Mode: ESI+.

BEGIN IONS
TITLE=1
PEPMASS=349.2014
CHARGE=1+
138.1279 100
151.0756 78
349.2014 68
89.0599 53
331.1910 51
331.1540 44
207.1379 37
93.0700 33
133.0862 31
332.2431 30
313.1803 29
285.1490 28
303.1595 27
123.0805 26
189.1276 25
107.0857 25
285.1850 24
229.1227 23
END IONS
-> C20H29O5+; most likely C20H28O5 as [M+H]+. No structure assigned. Estimated probability 0.97. Retention time: 7.3 min.
Assigned peaks: 349.2014 precursor; 331.1910 C20H27O4+ (H2O lost); 313.1803 C20H25O3+ (2 H2O lost); 303.1595 C18H23O4+ (C2H6O lost); 285.1850 C19H25O2+ (CH2O2 + H2O lost); 285.1490 C18H21O3+ (C2H8O2 lost); 229.1227 C15H17O2+; 207.1379 C13H19O2+; 189.1276 C13H17O+; 151.0756 C9H11O2+; 123.0805 C8H11O+; 107.0857 C8H11+; 93.0700 C7H9+

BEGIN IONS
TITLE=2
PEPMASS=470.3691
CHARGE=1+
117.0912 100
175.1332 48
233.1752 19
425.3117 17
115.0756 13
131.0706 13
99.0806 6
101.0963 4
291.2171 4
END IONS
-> C23H52NO8+; most likely C23H48O8 as [M+NH4]+. No structure assigned. A better scan would help confirm this. Estimated probability 0.84. Retention time: 7.0 min.
Assigned peaks: 425.3117 C21H45O8+ (C2H7N lost); 233.1752 C12H25O4+; 175.1332 C9H19O3+; 131.0706 C6H11O3+; 117.0912 C6H13O2+; 115.0756 C6H11O2+; 101.0963 C6H13O+; 99.0806 C6H11O+
Candidates for C23H48O8 [M+NH4]+, with the chance of each: CCOC(C)COC(C)COC(C)COC(C)COC(C)COC(C)COC(C)CO 0.19; CCOCC(C)OCC(C)OCC(C)OCC(C)OCC(C)OCC(C)OCC(C)O 0.18; other 0.63

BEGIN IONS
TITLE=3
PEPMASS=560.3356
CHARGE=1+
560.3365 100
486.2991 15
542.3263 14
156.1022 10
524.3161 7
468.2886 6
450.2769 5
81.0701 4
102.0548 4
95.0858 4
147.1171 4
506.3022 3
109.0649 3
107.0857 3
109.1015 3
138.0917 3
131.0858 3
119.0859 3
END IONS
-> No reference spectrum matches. Ranked ion formulas (unconfirmed): C28H51NO8P+, score 0.89; C33H47NNaO5+, score 0.09. The first would be C28H50NO8P as [M+H]+. Under C28H51NO8P+: main product ions: 542.3263 C28H49NO7P+, 486.2991 C25H45NO6P+, 468.2886 C25H43NO5P+, 450.2769 C25H41NO4P+, 156.1022 C8H14NO2+, 147.1171 C11H15+, 138.0917 C8H12NO+, 131.0858 C10H11+, 119.0859 C9H11+, 109.1015 C8H13+, 109.0649 C7H9O+, 107.0857 C8H11+, 102.0548 C4H8NO2+, 95.0858 C7H11+, 81.0701 C6H9+. Losses from the precursor: H2O to 542.3263. Retention time: 7.9 min.

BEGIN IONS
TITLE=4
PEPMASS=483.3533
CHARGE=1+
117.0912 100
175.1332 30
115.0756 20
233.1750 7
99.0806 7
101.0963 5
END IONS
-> Tentatively PPG (8), CC(O)COC(C)COC(C)COC(C)COC(C)COC(C)COC(C)COC(C)CO (C24H50O9, [M+H]+). Likely class: Organooxygen compounds. Estimated probability 0.63. Retention time: 7.8 min.
Assigned peaks: 233.1750 C12H25O4+; 175.1332 C9H19O3+; 117.0912 C6H13O2+; 115.0756 C6H11O2+; 101.0963 C6H13O+; 99.0806 C6H11O+
Candidates for C24H50O9 [M+H]+, with the chance of each: PPG (8), CC(O)COC(C)COC(C)COC(C)COC(C)COC(C)COC(C)COC(C)CO 0.63; CC(O)COC(C)COC(C)COC(C)COCC(C)OCC(C)OCC(C)OCC(C)O 0.06; OCCCOCCCOCCCOCCCOCCCOCCCOCCCOCCCO 0.06; other 0.25

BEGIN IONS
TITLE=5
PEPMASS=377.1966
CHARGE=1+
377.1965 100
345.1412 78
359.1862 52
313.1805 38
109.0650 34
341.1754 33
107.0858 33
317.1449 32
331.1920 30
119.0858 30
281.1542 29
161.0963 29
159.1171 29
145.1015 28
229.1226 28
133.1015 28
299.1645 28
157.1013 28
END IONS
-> C21H29O6+; most likely C21H28O6 as [M+H]+. No structure assigned. Estimated probability 0.88. Retention time: 7.4 min.
Assigned peaks: 377.1965 precursor; 359.1862 C21H27O5+ (H2O lost); 341.1754 C21H25O4+ (2 H2O lost); 313.1805 C20H25O3+ (CH2O2 + H2O lost); 299.1645 C19H23O3+ (C2H6O3 lost); 281.1542 C19H21O2+ (C2H8O4 lost); 229.1226 C15H17O2+; 161.0963 C11H13O+; 159.1171 C12H15+; 157.1013 C12H13+; 145.1015 C11H13+; 133.1015 C10H13+; 119.0858 C9H11+; 109.0650 C7H9O+; 107.0858 C8H11+
Candidates for C21H28O6 [M+H]+, with the chance of each: picrasin B, COC1=C(C)C2CC(=O)OC3CC4C(C)CC(O)C(=O)C4(C)C(C1=O)C32C 0.08; 12alpha-Hydroxy-13,18-dehydroparain, C=C1C(O)C(O)C2C3(C)C(=O)C(OC)=CC(C)C3CC3OC(=O)CC1C32C 0.03; other 0.89

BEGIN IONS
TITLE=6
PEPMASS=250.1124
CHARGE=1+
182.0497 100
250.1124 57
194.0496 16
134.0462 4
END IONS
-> Tentatively N-(3-methylbut-2-enyl)-2-methylsulfanyl-7H-purin-6-amine, CSc1nc(NCC=C(C)C)c2[nH]cnc2n1 (C11H15N5S, [M+H]+). Estimated probability 0.61. Retention time: 7.2 min.
Assigned peaks: 250.1124 precursor; 194.0496 C7H8N5S+ (C4H8 lost); 182.0497 C6H8N5S+ (C5H8 lost); 134.0462 C5H4N5+
Candidates for C11H15N5S [M+H]+, with the chance of each: N-(3-methylbut-2-enyl)-2-methylsulfanyl-7H-purin-6-amine, CSc1nc(NCC=C(C)C)c2[nH]cnc2n1 0.61; other 0.39

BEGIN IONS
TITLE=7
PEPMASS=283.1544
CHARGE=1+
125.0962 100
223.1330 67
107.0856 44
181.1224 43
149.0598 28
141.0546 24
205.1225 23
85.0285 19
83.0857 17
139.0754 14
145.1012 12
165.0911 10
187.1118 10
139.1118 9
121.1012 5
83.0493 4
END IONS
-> C15H23O5+; most likely C15H22O5 as [M+H]+. No structure assigned. Estimated probability 0.89. Retention time: 7.9 min.
Assigned peaks: 223.1330 C13H19O3+ (C2H4O2 lost); 205.1225 C13H17O2+ (C2H6O3 lost); 187.1118 C13H15O+ (C2H8O4 lost); 181.1224 C11H17O2+; 165.0911 C10H13O2+; 149.0598 C9H9O2+; 145.1012 C11H13+; 141.0546 C7H9O3+; 139.1118 C9H15O+; 139.0754 C8H11O2+; 125.0962 C8H13O+; 121.1012 C9H13+; 107.0856 C8H11+; 85.0285 C4H5O2+; 83.0857 C6H11+; 83.0493 C5H7O+

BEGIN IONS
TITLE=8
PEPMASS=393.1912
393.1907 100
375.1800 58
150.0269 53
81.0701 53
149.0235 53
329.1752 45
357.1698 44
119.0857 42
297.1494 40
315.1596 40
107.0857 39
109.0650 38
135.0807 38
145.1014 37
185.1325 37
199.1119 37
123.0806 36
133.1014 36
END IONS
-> C21H29O7+; most likely C21H28O7 as [M+H]+. No structure assigned. Estimated probability 0.83. Retention time: 7.3 min.
Assigned peaks: 393.1907 precursor; 375.1800 C21H27O6+ (H2O lost); 357.1698 C21H25O5+ (2 H2O lost); 329.1752 C20H25O4+ (CH2O2 + H2O lost); 315.1596 C19H23O4+ (C2H6O3 lost); 297.1494 C19H21O3+ (C2H8O4 lost); 199.1119 C14H15O+; 185.1325 C14H17+; 149.0235 C8H5O3+; 145.1014 C11H13+; 135.0807 C9H11O+; 133.1014 C10H13+; 123.0806 C8H11O+; 119.0857 C9H11+; 109.0650 C7H9O+; 107.0857 C8H11+; 81.0701 C6H9+
Candidates for C21H28O7 [M+H]+, with the chance of each: COC1=C(C)C2CC(=O)OC3C(O)C4C(C)CC(O)C(=O)C4(C)C(C1=O)C23C 0.08; Nothospondin, COC1=C(C)C2CC(=O)OC3CC4C(C)C(O)C(O)C(=O)C4(C)C(C1=O)C32C 0.05; Picrasin G, COC1=C(C)C2(O)CC(=O)OC3CC4C(C)CC(O)C(=O)C4(C)C(C1=O)C32C 0.05; other 0.82

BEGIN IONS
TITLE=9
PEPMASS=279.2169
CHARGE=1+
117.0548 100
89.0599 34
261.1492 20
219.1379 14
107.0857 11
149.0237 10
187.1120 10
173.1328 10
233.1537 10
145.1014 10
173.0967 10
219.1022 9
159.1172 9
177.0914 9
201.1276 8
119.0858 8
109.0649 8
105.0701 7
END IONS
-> C14H31O5+; most likely C14H30O5 as [M+H]+. No structure assigned. A better scan would help confirm this. Estimated probability 0.91. Retention time: 7.1 min.
Assigned peaks: 145.1014 C11H13+; 119.0858 C9H11+; 117.0548 C5H9O3+; 109.0649 C7H9O+; 107.0857 C8H11+; 105.0701 C8H9+; 89.0599 C4H9O2+
Candidates for C14H30O5 [M+H]+, with the chance of each: 1-[2-[2-[2-(2-methoxyethoxy)ethoxy]ethoxy]ethoxy]pentane, CCCCCOCCOCCOCCOCCOC 0.16; COCCOCCOCCOCCOCCC(C)C 0.09; other 0.75

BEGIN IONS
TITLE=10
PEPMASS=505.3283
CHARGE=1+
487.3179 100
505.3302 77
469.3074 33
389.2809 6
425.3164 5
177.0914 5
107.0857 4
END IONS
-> C28H45N2O6+; most likely C28H44N2O6 as [M+H]+. No structure assigned. Estimated probability 0.88. Retention time: 7.4 min.
Assigned peaks: 505.3302 precursor; 487.3179 C28H43N2O5+ (H2O lost); 469.3074 C28H41N2O4+ (2 H2O lost); 425.3164 C27H41N2O2+ (CH4O4 lost); 389.2809 C23H37N2O3+; 177.0914 C11H13O2+; 107.0857 C8H11+

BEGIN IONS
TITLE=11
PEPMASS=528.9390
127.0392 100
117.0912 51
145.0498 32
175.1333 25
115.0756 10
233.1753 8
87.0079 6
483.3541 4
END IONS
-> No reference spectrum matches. Formula: undetermined. Fragments with one fitting formula: 145.0498 C6H9O4+, 127.0392 C6H7O3+, 117.0912 C6H13O2+, 115.0756 C6H11O2+, 87.0079 C3H3O3+. Retention time: 7.7 min.

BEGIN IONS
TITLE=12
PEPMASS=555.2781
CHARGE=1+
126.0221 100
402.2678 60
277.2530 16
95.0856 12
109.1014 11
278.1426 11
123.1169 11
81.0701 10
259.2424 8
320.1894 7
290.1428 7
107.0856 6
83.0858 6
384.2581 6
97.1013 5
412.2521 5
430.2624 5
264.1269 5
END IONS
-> C24H47N2O8S2+; most likely C24H46N2O8S2 as [M+H]+. No structure assigned. Estimated probability 0.76. Retention time: 7.2 min.
Assigned peaks: 430.2624 C22H40NO5S+; 412.2521 C22H38NO4S+; 402.2678 C21H40NO4S+; 384.2581 C21H38NO3S+; 320.1894 C15H30NO4S+; 290.1428 C13H24NO4S+; 278.1426 C12H24NO4S+; 277.2530 C19H33O+; 264.1269 C11H22NO4S+; 259.2424 C19H31+; 126.0221 C2H8NO3S+; 123.1169 C9H15+; 109.1014 C8H13+; 107.0856 C8H11+; 97.1013 C7H13+; 95.0856 C7H11+; 83.0858 C6H11+; 81.0701 C6H9+

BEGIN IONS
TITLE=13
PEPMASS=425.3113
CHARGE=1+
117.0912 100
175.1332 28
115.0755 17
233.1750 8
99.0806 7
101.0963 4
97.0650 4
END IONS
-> Tentatively PPG (7), CC(O)COC(C)COC(C)COC(C)COC(C)COC(C)COC(C)CO (C21H44O8, [M+H]+). Likely class: Organooxygen compounds. Estimated probability 0.56. Retention time: 7.1 min.
Assigned peaks: 233.1750 C12H25O4+; 175.1332 C9H19O3+; 117.0912 C6H13O2+; 115.0755 C6H11O2+; 101.0963 C6H13O+; 99.0806 C6H11O+; 97.0650 C6H9O+
Candidates for C21H44O8 [M+H]+, with the chance of each: PPG (7), CC(O)COC(C)COC(C)COC(C)COC(C)COC(C)COC(C)CO 0.56; CC(O)COCC(C)OCC(C)OCC(C)OCC(C)OCC(C)OCC(C)O 0.07; OCCCOCCCOCCCOCCCOCCCOCCCOCCCO 0.06; other 0.31

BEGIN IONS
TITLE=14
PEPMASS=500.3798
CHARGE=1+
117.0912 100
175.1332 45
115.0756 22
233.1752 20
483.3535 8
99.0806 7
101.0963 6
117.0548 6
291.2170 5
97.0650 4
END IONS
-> Likely PPG (8), CC(O)COC(C)COC(C)COC(C)COC(C)COC(C)COC(C)COC(C)CO (C24H50O9, [M+NH4]+). Likely class: Organooxygen compounds. Estimated probability 0.76. Retention time: 7.9 min.
Assigned peaks: 483.3535 C24H51O9+ (NH3 lost); 233.1752 C12H25O4+; 175.1332 C9H19O3+; 117.0912 C6H13O2+; 117.0548 C5H9O3+; 115.0756 C6H11O2+; 101.0963 C6H13O+; 99.0806 C6H11O+; 97.0650 C6H9O+
Candidates for C24H50O9 [M+NH4]+, with the chance of each: PPG (8), CC(O)COC(C)COC(C)COC(C)COC(C)COC(C)COC(C)COC(C)CO 0.76; OCCCOCCCOCCCOCCCOCCCOCCCOCCCOCCCO 0.05; CC(O)COC(C)COC(C)COC(C)COCC(C)OCC(C)OCC(C)OCC(C)O 0.04; other 0.15

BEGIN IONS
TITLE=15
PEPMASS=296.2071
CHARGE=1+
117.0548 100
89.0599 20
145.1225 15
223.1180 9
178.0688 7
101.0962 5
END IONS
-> Tentatively methyl 2-[2-[2-(2-butoxyethoxy)ethoxy]ethoxy]acetate, CCCCOCCOCCOCCOCC(=O)OC (C13H26O6, [M+NH4]+). Estimated probability 0.65. Retention time: 7.1 min.
Assigned peaks: 223.1180 C9H19O6+ (C4H11N lost); 145.1225 C8H17O2+; 117.0548 C5H9O3+; 101.0962 C6H13O+; 89.0599 C4H9O2+
Candidates for C13H26O6 [M+NH4]+, with the chance of each: methyl 2-[2-[2-(2-butoxyethoxy)ethoxy]ethoxy]acetate, CCCCOCCOCCOCCOCC(=O)OC 0.65; other 0.35

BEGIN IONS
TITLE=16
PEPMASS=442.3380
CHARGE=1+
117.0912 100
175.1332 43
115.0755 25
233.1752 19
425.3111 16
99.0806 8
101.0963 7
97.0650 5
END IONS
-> Tentatively PPG (7), CC(O)COC(C)COC(C)COC(C)COC(C)COC(C)COC(C)CO (C21H44O8, [M+NH4]+). Estimated probability 0.65. Retention time: 7.2 min.
Assigned peaks: 425.3111 C21H45O8+ (NH3 lost); 233.1752 C12H25O4+; 175.1332 C9H19O3+; 117.0912 C6H13O2+; 115.0755 C6H11O2+; 101.0963 C6H13O+; 99.0806 C6H11O+; 97.0650 C6H9O+
Candidates for C21H44O8 [M+NH4]+, with the chance of each: PPG (7), CC(O)COC(C)COC(C)COC(C)COC(C)COC(C)COC(C)CO 0.65; CC(O)COCC(C)OCC(C)OCC(C)OCC(C)OCC(C)OCC(C)O 0.04; other 0.31

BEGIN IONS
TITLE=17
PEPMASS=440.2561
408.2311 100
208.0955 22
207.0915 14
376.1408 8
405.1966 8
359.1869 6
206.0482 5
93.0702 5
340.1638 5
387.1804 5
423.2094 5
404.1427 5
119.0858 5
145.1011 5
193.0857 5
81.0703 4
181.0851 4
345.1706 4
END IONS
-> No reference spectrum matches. Formula: undetermined. Losses from the precursor: CH4O to 408.2311. Fragments with one fitting formula: 93.0702 C7H9+. Retention time: 7.0 min.

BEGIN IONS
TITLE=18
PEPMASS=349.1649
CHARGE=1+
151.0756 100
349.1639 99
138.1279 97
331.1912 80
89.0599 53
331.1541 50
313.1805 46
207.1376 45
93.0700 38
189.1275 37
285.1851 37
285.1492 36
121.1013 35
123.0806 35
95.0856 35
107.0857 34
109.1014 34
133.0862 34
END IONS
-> C19H25O6+; most likely C19H24O6 as [M+H]+. No structure assigned. Estimated probability 0.86. Retention time: 7.3 min.
Assigned peaks: 349.1639 precursor; 331.1541 C19H23O5+ (H2O lost); 285.1492 C18H21O3+ (CH2O2 + H2O lost); 207.1376 C13H19O2+; 189.1275 C13H17O+; 151.0756 C9H11O2+; 133.0862 C6H13O3+; 123.0806 C8H11O+; 121.1013 C9H13+; 109.1014 C8H13+; 107.0857 C8H11+; 95.0856 C7H11+; 93.0700 C7H9+; 89.0599 C4H9O2+
Candidates for C19H24O6 [M+H]+, with the chance of each: Abyssomicin I, CC1CCC(=O)C2=C3OC4(C)C(C)CC3(OC2=O)C(C=CC1O)C4O 0.08; Abybetaomicin H, CC1CC(C)C(=O)C2=C3OC4C(C)CC3(OC2=O)C(CCC1=O)C4O 0.03; other 0.89

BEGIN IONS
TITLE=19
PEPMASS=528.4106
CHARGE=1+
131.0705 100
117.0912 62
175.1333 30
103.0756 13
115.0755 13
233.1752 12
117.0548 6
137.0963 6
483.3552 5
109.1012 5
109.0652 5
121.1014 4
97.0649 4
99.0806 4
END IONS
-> C26H58NO9+; most likely C26H54O9 as [M+NH4]+. No structure assigned. Estimated probability 0.80. Retention time: 7.8 min.
Assigned peaks: 233.1752 C12H25O4+; 175.1333 C9H19O3+; 137.0963 C9H13O+; 131.0705 C6H11O3+; 121.1014 C9H13+; 117.0912 C6H13O2+; 117.0548 C5H9O3+; 115.0755 C6H11O2+; 109.1012 C8H13+; 109.0652 C7H9O+; 103.0756 C5H11O2+; 99.0806 C6H11O+; 97.0649 C6H9O+

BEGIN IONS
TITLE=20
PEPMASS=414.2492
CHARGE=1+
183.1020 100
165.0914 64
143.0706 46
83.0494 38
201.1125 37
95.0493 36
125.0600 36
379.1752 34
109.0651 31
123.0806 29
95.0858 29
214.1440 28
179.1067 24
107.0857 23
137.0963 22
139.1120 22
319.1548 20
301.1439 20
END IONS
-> C21H36NO7+; most likely C21H35NO7 as [M+H]+. No structure assigned. Estimated probability 0.90. Retention time: 6.9 min.
Assigned peaks: 319.1548 C18H23O5+ (C3H13NO2 lost); 301.1439 C18H21O4+; 214.1440 C11H20NO3+; 201.1125 C10H17O4+; 183.1020 C10H15O3+; 179.1067 C11H15O2+; 165.0914 C10H13O2+; 143.0706 C7H11O3+; 139.1120 C9H15O+; 137.0963 C9H13O+; 125.0600 C7H9O2+; 123.0806 C8H11O+; 109.0651 C7H9O+; 107.0857 C8H11+; 95.0858 C7H11+; 95.0493 C6H7O+; 83.0494 C5H7O+

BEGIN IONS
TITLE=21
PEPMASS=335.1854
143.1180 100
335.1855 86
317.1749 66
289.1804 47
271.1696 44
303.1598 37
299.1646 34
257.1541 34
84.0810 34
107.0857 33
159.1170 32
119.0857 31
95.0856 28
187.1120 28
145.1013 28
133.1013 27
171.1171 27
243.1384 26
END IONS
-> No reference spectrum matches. Formula: undetermined. Losses from the precursor: H2O to 317.1749, CH4O to 303.1598, CH2O2 to 289.1804, CH2O2 + H2O to 271.1696. Fragments with one fitting formula: 171.1171 C13H15+, 159.1170 C12H15+, 145.1013 C11H13+, 143.1180 C7H15N2O+, 133.1013 C10H13+, 119.0857 C9H11+, 107.0857 C8H11+, 95.0856 C7H11+, 84.0810 C5H10N+. Commonly read as 84.0810 (lysine or pipecolate immonium), though other structures fit. Retention time: 7.8 min.

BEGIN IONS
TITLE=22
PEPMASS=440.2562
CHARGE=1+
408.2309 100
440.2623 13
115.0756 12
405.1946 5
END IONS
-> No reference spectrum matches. Ranked ion formulas (unconfirmed): C23H39NO5P+, score 0.49. Losses from the precursor: CH4O to 408.2309. Fragments with one fitting formula: 115.0756 C6H11O2+. Retention time: 7.4 min.

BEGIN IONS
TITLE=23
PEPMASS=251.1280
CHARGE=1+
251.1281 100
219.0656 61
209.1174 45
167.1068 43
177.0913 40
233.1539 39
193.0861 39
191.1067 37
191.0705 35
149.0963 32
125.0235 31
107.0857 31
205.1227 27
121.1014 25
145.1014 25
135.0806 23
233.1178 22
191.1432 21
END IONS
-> Composition C14H19O4+; not identified further. Estimated probability 1.00. Retention time: 7.7 min.
Assigned peaks: 251.1281 precursor; 233.1178 C14H17O3+ (H2O lost); 209.1174 C12H17O3+ (C2H2O lost); 205.1227 C13H17O2+ (CH2O2 lost); 193.0861 C11H13O3+ (C3H6O lost); 191.1067 C12H15O2+ (C2H4O2 lost); 191.0705 C11H11O3+ (C3H8O lost); 177.0913 C11H13O2+ (C3H6O2 lost); 167.1068 C10H15O2+ (C4H4O2 lost); 149.0963 C10H13O+; 145.1014 C11H13+; 135.0806 C9H11O+; 125.0235 C6H5O3+; 121.1014 C9H13+; 107.0857 C8H11+

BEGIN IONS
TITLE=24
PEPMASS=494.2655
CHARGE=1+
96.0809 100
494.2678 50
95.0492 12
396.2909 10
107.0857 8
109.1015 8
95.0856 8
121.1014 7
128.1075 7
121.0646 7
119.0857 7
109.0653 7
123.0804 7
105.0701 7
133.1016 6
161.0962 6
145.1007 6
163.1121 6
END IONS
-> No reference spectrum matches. Ranked ion formulas (unconfirmed): C28H36N3O5+, score 0.78. The first would be C28H35N3O5 as [M+H]+. Under C28H36N3O5+: assigned ions: 163.1121 C11H15O+, 161.0962 C11H13O+, 145.1007 C11H13+, 133.1016 C10H13+, 128.1075 C7H14NO+, 123.0804 C8H11O+, 121.1014 C9H13+, 121.0646 C8H9O+, 119.0857 C9H11+, 109.1015 C8H13+, 109.0653 C7H9O+, 107.0857 C8H11+, 105.0701 C8H9+, 96.0809 C6H10N+, 95.0856 C7H11+, 95.0492 C6H7O+. Retention time: 7.8 min.

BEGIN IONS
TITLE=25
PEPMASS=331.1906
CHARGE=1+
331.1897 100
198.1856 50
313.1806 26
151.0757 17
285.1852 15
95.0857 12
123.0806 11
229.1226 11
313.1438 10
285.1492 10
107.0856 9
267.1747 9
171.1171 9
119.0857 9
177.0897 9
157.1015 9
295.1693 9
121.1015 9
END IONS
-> Composition C20H27O4+; not identified further. Estimated probability 1.00. Retention time: 7.7 min.
Assigned peaks: 331.1897 precursor; 313.1806 C20H25O3+ (H2O lost); 295.1693 C20H23O2+ (2 H2O lost); 285.1852 C19H25O2+ (CH2O2 lost); 285.1492 C18H21O3+ (C2H6O lost); 267.1747 C19H23O+ (CH2O2 + H2O lost); 229.1226 C15H17O2+; 171.1171 C13H15+; 157.1015 C12H13+; 151.0757 C9H11O2+; 123.0806 C8H11O+; 121.1015 C9H13+; 119.0857 C9H11+; 107.0856 C8H11+; 95.0857 C7H11+

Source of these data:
Source given for the study: environmental samples
MS platform: Q Exactive
Material: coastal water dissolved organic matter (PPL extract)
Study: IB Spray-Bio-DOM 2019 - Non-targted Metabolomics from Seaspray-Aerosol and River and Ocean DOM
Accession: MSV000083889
